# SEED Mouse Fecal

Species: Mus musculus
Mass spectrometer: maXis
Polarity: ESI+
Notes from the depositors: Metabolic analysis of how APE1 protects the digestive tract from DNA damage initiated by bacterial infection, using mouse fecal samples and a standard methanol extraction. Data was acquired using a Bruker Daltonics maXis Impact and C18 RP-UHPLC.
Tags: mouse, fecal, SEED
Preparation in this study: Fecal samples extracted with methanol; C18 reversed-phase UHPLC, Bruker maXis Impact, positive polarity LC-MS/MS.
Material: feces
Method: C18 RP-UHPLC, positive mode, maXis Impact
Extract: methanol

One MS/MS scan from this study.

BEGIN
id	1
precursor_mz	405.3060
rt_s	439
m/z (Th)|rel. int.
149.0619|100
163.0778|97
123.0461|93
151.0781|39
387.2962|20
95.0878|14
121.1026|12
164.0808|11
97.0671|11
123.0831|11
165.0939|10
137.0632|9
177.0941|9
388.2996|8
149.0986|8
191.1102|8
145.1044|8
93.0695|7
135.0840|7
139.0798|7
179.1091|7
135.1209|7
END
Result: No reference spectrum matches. No confident formula. Neutral losses: H2O to 387.2962. Small ions: 121.1026 C9H13+.
